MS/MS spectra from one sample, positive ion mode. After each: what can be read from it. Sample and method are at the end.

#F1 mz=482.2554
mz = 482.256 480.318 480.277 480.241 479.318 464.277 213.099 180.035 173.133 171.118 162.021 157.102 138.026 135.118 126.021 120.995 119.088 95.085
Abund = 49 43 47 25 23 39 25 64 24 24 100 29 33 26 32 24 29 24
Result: Small ions: 173.133 C13H17+, 171.118 C13H15+, 157.102 C12H13+, 135.118 C10H15+. tR 367 s.

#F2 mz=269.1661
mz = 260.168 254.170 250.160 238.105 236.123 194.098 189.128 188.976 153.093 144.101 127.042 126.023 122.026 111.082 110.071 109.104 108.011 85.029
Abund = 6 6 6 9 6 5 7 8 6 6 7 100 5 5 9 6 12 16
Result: Tentative formulas, best first: C17H21N2O+, score 0.54. If right, neutral C17H20N2O, [M+H]+. Under C17H21N2O+: fragments: 194.098 C14H12N+, 189.128 C13H17O+, 111.082 C7H11O+. tR 285 s.

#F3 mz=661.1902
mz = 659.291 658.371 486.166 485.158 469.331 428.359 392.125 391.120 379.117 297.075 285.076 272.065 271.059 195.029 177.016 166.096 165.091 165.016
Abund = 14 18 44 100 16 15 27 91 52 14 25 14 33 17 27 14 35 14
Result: Neutral losses: C6H8O6 to 485.158. tR 318 s.

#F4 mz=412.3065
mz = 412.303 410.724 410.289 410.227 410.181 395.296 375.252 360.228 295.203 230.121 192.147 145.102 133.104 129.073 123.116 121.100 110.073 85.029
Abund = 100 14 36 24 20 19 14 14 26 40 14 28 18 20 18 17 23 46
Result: Best ion formula, uncertain: C23H42NO5+. tR 320 s.

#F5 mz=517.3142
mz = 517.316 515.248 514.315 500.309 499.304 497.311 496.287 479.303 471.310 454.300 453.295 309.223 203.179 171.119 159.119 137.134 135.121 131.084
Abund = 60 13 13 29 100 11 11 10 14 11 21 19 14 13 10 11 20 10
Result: Best ion formula, uncertain: C30H45O7+. This scan alone may not settle the call. tR 360 s.

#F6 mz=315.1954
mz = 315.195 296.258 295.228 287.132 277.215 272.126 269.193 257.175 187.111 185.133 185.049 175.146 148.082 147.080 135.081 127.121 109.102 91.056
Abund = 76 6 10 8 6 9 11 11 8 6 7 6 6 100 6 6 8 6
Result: C20H27O3+; most likely C20H26O3 as [M+H]+. No structure assigned. Confidence 0.83. tR 322 s.
Peak assignments: m/z 91.056 C7H7+; m/z 109.102 C8H13+; m/z 135.081 C9H11O+ (C11H16O2 lost); m/z 147.080 C10H11O+ (C10H16O2 lost); m/z 185.133 C14H17+ (C6H10O3 lost); m/z 187.111 C13H15O+ (C7H12O2 lost); m/z 269.193 C19H25O+ (CH2O2 lost); m/z 315.195 precursor

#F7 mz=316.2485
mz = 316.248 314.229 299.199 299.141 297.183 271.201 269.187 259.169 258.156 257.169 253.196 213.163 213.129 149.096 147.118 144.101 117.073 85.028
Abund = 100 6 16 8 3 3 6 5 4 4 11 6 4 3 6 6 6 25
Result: Best ion formula, uncertain: C17H34NO4+. tR 311 s.

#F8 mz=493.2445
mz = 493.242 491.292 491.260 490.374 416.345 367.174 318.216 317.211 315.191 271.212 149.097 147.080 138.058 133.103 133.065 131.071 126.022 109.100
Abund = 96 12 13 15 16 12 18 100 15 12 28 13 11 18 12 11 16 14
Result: Best ion formula, uncertain: C26H37O9+. Confidence 0.60. tR 322 s.
Peak assignments: m/z 109.100 C8H13+; m/z 131.071 C6H11O3+; m/z 133.065 C9H9O+; m/z 147.080 C10H11O+; m/z 149.097 C10H13O+; m/z 317.211 C20H29O3+ (C6H8O6 lost); m/z 367.174 C19H27O7+ (C7H10O2 lost); m/z 493.242 precursor

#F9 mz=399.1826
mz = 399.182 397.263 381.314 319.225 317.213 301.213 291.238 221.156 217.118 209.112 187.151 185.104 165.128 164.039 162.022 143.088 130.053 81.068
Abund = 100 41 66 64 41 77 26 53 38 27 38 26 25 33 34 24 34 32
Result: Best ion formula, uncertain: C18H32NaO6S+. This scan alone may not settle the call. tR 300 s.

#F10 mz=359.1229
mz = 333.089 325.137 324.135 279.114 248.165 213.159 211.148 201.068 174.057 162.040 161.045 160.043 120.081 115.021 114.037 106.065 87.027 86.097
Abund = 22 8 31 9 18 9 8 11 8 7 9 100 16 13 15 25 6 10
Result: Small ions: 120.081 C8H10N+, 86.097 C5H12N+. Often a marker: 120.081 (phenylalanine immonium); isomers are possible. tR 243 s.

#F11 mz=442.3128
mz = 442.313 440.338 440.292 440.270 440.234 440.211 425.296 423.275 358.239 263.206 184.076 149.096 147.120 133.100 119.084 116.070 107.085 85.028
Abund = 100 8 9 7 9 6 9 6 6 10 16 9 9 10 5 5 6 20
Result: Small ions: 116.070 C5H10NO2+. tR 335 s.

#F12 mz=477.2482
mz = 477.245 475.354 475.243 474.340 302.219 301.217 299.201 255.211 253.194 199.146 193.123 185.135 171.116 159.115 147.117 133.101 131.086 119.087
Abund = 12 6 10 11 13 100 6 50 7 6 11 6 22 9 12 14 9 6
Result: Best ion formula, uncertain: C26H37O8+. Confidence 0.81. tR 307 s.
Peak assignments: m/z 131.086 C10H11+; m/z 133.101 C10H13+; m/z 147.117 C11H15+; m/z 171.116 C13H15+; m/z 193.123 C12H17O2+; m/z 253.194 C19H25+; m/z 255.211 C19H27+; m/z 299.201 C20H27O2+ (C6H10O6 lost); m/z 301.217 C20H29O2+ (C6H8O6 lost); m/z 477.245 precursor

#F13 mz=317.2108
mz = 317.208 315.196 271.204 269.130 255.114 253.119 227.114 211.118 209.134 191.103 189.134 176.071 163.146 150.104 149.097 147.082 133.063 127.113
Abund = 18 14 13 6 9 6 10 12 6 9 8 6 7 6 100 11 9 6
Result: C20H29O3+; most likely C20H28O3 as [M+H]+. No structure assigned. Confidence 0.79. tR 275 s.
Peak assignments: m/z 127.113 C8H15O+ (C12H14O2 lost); m/z 149.097 C10H13O+ (C10H16O2 lost); m/z 271.204 C19H27O+ (CH2O2 lost); m/z 317.208 precursor
Chance of each structure for C20H28O3 [M+H]+: 0.18 Cinerin i, CC=CCC1=C(C)C(OC(=O)C2C(C=C(C)C)C2(C)C)CC1=O; 0.07 12-Hydroxydehydroabietic Acid, CC(C)c1cc2c(cc1O)C1(C)CCCC(C)(C(=O)O)C1CC2; 0.75 something else

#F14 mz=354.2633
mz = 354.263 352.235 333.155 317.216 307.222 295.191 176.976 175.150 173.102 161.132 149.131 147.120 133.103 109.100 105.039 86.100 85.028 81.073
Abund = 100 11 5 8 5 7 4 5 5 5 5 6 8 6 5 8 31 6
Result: Best ion formula, uncertain: C20H36NO4+. tR 343 s.

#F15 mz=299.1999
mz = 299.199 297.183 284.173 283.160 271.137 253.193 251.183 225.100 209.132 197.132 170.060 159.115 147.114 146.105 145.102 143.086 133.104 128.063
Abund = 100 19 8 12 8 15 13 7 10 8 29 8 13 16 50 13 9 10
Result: Best ion formula, uncertain: C20H27O2+. tR 289 s.

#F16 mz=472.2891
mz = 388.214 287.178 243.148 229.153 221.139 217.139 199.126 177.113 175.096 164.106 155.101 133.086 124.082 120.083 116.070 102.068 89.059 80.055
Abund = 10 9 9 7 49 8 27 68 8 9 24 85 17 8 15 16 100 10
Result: Small ions: 116.070 C5H10NO2+, 89.059 C4H9O2+. Often a marker: 89.059 (polyethylene glycol unit); isomers are possible. tR 222 s.

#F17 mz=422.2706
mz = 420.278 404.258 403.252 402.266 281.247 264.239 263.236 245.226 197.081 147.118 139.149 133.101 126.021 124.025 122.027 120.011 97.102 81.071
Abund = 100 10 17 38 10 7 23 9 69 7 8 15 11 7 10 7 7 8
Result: Neutral losses: H2O to 404.258, HF to 402.266. Small ions: 147.118 C11H15+, 139.149 C10H19+, 97.102 C7H13+, 81.071 C6H9+. tR 345 s.

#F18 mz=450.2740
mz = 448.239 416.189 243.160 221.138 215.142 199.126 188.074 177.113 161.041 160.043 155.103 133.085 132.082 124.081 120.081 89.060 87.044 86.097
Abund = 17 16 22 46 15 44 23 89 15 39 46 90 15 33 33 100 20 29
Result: Small ions: 89.060 C4H9O2+, 87.044 C4H7O2+, 86.097 C5H12N+. Often a marker: 89.060 (polyethylene glycol unit), 86.097 (leucine or isoleucine immonium); isomers are possible. tR 218 s.

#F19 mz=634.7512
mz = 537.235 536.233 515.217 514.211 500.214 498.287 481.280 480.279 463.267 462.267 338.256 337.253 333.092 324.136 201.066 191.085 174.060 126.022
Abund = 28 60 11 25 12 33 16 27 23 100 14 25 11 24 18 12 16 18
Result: Not annotated. tR 218 s.

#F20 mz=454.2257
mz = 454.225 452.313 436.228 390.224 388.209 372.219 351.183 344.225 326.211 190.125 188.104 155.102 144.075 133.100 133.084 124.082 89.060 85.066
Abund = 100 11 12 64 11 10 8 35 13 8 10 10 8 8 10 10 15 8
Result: Small ions: 89.060 C4H9O2+, 85.066 C5H9O+. Often a marker: 89.060 (polyethylene glycol unit); isomers are possible. tR 291 s.

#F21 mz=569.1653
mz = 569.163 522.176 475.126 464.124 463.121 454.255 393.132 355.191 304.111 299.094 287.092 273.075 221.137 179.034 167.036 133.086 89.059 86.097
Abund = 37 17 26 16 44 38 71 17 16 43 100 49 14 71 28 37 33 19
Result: Neutral losses: C6H8O6 to 393.132. Small ions: 89.059 C4H9O2+, 86.097 C5H12N+. Often a marker: 89.059 (polyethylene glycol unit), 86.097 (leucine or isoleucine immonium); isomers are possible. tR 295 s.

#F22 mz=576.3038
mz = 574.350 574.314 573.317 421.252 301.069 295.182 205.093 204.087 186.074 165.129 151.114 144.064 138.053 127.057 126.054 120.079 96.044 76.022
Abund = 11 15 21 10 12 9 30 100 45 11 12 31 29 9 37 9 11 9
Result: Best ion formula, uncertain: C27H46NO12+. Confidence 0.60. tR 320 s.
Peak assignments: m/z 96.044 C5H6NO+; m/z 126.054 C6H8NO2+; m/z 204.087 C8H14NO5+; m/z 301.069 C16H13O6+

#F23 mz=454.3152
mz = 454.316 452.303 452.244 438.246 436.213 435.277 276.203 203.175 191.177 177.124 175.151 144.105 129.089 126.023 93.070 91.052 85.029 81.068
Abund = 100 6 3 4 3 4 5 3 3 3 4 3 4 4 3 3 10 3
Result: Small ions: 93.070 C7H9+, 85.029 C4H5O2+. tR 340 s.

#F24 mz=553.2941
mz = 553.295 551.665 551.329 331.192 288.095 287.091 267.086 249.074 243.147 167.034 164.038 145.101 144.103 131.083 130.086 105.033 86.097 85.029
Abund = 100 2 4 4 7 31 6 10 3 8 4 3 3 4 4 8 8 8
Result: Small ions: 86.097 C5H12N+, 85.029 C4H5O2+. tR 318 s.

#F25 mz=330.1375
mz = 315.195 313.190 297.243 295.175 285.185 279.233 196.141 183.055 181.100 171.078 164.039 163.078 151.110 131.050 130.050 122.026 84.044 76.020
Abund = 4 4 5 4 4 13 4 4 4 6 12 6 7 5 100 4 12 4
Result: Best ion formula, uncertain: C15H24NO5S+. Class: Carboxylic acids and derivatives. Confidence 0.82. tR 284 s.
Peak assignments: m/z 84.044 C4H6NO+; m/z 130.050 C5H8NO3+; m/z 131.050 C9H7O+ (C6H17NO4S lost); m/z 163.078 C7H15O2S+ (C8H9NO3 lost); m/z 164.039 C5H10NO3S+ (C10H14O2 lost); m/z 181.100 C14H13+ (CH11NO5S lost)

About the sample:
Sample origin: Mus musculus
Mass spectrometer: maXis
Sample: extract: ethanol-water (9:1); strain: C57Bl/6; method: reverse phase C18, ESI positive, maXis Impact HD; health: NASH, obesity, HCC, no IgA, ABX; material: feces; antibiotics: ampicillin, vancomycin, neomycin, metronidazole; genotype: Iga knockout; treatment: high-fat diet; time: 11 months
Study: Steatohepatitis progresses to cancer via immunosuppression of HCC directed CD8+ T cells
